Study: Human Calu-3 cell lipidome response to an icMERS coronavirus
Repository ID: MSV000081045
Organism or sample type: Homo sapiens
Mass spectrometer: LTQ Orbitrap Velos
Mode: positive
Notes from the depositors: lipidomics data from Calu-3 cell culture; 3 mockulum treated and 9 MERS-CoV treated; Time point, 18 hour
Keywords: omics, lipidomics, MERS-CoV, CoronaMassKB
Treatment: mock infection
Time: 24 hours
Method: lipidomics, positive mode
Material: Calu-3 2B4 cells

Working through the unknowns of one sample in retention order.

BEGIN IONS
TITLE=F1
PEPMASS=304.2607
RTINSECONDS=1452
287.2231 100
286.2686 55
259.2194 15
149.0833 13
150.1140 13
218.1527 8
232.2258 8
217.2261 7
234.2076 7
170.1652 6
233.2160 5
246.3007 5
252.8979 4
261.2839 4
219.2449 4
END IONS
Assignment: Ion formula C18H35NNaO+; adduct and structure open. This ion alone may not settle the call.

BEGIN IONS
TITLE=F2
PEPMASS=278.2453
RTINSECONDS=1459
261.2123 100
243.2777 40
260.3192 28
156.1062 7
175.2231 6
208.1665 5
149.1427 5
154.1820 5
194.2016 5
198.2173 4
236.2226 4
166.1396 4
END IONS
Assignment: Tentative composition C16H33NNaO+. This ion alone may not settle the call. Some main peaks are unassigned, so the spectrum may be mixed.

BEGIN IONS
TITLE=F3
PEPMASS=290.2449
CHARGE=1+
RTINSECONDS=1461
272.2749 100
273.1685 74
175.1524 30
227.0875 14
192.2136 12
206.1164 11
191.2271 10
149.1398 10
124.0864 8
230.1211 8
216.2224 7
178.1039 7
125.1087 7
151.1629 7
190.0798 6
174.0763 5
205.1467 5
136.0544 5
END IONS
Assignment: Ion formula C17H33NNaO+; adduct and structure open. This ion alone may not settle the call. Some main peaks are unassigned, so the spectrum may be mixed.

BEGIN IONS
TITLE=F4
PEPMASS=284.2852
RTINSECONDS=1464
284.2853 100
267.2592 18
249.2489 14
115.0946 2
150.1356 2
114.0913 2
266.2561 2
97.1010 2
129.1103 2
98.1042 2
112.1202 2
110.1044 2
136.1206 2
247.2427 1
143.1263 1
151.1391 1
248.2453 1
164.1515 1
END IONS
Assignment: Precursor loses NH3 to 267.2592, H2O + NH3 to 249.2489.

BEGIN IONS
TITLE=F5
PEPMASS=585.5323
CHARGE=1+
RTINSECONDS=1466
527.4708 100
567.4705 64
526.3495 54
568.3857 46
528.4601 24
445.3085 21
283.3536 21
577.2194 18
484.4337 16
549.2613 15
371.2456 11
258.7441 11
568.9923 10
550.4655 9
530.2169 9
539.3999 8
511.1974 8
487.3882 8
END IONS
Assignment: Tentative composition C36H70N2NaO2+. This ion alone may not settle the call. Some main peaks are unassigned, so the spectrum may be mixed.

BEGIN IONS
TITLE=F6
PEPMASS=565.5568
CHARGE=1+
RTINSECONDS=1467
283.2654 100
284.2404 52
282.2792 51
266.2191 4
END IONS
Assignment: Tentative composition C36H71N2O2+. The selected precursor is its M+2 isotope peak.

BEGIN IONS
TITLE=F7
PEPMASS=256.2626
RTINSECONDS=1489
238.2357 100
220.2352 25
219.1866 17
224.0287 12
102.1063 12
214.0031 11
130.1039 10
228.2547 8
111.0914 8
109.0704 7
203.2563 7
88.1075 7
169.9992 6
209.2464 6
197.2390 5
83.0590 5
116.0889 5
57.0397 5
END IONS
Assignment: Tentative composition C16H34NO+. This scan alone may not settle the call. Some main peaks are unassigned, so the spectrum may be mixed.

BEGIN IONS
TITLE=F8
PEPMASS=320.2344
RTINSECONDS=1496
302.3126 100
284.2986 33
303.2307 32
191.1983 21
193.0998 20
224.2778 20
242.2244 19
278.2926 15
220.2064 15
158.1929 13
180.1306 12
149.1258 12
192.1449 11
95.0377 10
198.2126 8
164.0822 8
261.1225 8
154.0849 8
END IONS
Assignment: Ion formula C18H35KNO+; adduct and structure open. This ion alone may not settle the call. Some main peaks are unassigned, so the spectrum may be mixed.

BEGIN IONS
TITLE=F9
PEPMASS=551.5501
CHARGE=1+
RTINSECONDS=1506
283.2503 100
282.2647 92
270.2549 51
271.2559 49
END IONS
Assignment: Ion formula C35H71N2O2+; adduct and structure open. This scan alone may not settle the call. Estimated probability 0.95.

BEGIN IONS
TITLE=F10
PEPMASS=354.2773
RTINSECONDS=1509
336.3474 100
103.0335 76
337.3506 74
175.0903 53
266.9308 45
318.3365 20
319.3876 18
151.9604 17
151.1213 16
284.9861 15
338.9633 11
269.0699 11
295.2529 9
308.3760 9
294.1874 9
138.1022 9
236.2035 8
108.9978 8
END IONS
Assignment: Tentative composition C22H37NNaO+. This ion alone may not settle the call. Some main peaks are unassigned, so the spectrum may be mixed.

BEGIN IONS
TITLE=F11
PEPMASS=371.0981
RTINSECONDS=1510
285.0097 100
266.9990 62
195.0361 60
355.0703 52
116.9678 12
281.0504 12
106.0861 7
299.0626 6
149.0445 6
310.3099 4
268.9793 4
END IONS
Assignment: By mass alone: 149.0445 C5H9O5+, 106.0861 C4H12NO2+.

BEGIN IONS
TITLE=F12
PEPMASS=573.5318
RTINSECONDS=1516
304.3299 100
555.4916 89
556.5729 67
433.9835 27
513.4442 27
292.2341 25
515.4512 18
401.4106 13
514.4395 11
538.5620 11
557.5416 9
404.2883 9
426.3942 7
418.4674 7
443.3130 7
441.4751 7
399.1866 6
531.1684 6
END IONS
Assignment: Ion formula C35H70N2NaO2+; adduct and structure open. This ion alone may not settle the call. Some main peaks are unassigned, so the spectrum may be mixed.

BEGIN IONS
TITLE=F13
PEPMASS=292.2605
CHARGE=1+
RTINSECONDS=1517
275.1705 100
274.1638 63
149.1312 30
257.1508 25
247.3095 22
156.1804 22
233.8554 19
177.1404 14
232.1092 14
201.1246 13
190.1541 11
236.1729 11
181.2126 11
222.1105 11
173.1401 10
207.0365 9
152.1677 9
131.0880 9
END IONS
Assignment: Tentative composition C17H35NNaO+. This ion alone may not settle the call. Some main peaks are unassigned, so the spectrum may be mixed.

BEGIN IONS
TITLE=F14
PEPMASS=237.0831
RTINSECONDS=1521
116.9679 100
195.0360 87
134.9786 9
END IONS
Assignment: Likely calcium adduct ion: CaC8H21O3S+. Estimated probability 0.93.

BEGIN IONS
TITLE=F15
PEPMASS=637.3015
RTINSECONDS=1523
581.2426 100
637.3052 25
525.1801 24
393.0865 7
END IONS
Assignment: Candidate ion formulas, none certain: C27H50NaO15+ (score 0.44, explains 100%).

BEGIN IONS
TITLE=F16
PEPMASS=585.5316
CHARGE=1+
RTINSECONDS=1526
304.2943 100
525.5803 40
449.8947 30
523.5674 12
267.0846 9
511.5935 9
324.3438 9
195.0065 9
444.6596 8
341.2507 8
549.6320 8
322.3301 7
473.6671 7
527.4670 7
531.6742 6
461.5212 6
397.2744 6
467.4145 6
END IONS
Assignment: Ion formula C36H70N2NaO2+; adduct and structure open. This ion alone may not settle the call. Some main peaks are unassigned, so the spectrum may be mixed.

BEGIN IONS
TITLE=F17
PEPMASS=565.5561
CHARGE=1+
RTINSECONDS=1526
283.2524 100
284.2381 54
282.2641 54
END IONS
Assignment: Tentative composition C36H71N2O2+. The selected precursor is its M+2 isotope peak.

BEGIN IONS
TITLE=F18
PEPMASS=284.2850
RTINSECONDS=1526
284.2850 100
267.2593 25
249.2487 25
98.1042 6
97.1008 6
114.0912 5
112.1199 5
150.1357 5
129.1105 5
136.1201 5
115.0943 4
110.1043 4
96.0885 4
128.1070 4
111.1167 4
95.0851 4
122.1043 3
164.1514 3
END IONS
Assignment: Precursor loses NH3 to 267.2593, H2O + NH3 to 249.2487.

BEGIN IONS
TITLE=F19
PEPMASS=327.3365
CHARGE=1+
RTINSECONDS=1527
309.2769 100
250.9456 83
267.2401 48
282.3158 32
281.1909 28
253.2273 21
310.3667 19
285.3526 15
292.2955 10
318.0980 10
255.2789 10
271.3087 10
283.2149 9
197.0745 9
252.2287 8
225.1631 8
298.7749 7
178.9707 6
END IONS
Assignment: Ion formula C20H43N2O+; adduct and structure open. This scan alone may not settle the call. Some main peaks are unassigned, so the spectrum may be mixed.

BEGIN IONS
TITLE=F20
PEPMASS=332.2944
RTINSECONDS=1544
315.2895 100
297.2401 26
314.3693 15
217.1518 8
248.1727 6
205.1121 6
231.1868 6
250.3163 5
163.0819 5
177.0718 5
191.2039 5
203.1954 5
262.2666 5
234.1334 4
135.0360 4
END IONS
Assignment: Ion formula C22H38NO+; adduct and structure open. This scan alone may not settle the call.

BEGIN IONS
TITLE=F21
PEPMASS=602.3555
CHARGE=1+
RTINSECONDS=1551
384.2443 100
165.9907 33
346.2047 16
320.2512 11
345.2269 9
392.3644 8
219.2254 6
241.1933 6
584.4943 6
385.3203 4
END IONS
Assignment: Likely Cn1c(=O)n(Cc2cc(C(C)(C)C)c(O)c(C(C)(C)C)c2)c(=O)n(Cc2cc(C(C)(C)C)c(O)c(C(C)(C)C)c2)c1=O (C34H49N3O5, [M+Na]+). Class: Benzene and substituted derivatives. This scan alone may not settle the call. Estimated probability 0.73.
Assigned peaks: m/z 346.2047 C23H26N2O+•; m/z 384.2443 C26H30N3+
Ranked candidates for C34H49N3O5 [M+Na]+: Cn1c(=O)n(Cc2cc(C(C)(C)C)c(O)c(C(C)(C)C)c2)c(=O)n(Cc2cc(C(C)(C)C)c(O)c(C(C)(C)C)c2)c1=O 0.73; other 0.27

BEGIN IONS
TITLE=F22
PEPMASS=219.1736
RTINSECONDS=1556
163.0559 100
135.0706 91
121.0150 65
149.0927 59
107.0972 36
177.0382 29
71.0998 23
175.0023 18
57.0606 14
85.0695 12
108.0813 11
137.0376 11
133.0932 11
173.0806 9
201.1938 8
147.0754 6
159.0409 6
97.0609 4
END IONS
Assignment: Tentative composition C15H23O+. This scan alone may not settle the call. Some main peaks are unassigned, so the spectrum may be mixed.

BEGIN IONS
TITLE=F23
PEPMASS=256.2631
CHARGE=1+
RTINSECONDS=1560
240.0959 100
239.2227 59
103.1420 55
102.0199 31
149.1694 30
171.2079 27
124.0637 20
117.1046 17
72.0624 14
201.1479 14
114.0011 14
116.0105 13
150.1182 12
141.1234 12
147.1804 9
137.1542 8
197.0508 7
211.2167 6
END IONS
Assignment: Tentative composition C16H34NO+. This scan alone may not settle the call. Some main peaks are unassigned, so the spectrum may be mixed.

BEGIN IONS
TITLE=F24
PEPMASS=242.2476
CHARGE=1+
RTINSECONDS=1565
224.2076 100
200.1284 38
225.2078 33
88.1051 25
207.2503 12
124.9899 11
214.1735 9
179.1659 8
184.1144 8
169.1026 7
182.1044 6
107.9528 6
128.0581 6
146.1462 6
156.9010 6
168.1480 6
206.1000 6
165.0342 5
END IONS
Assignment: Tentative composition C15H32NO+. This scan alone may not settle the call. Some main peaks are unassigned, so the spectrum may be mixed.

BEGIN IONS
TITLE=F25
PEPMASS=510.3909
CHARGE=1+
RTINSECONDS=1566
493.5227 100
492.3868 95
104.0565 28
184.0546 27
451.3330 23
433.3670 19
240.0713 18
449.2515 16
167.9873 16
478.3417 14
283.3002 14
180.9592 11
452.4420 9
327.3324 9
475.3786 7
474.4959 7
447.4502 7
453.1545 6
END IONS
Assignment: Tentative composition C26H57NO6P+.
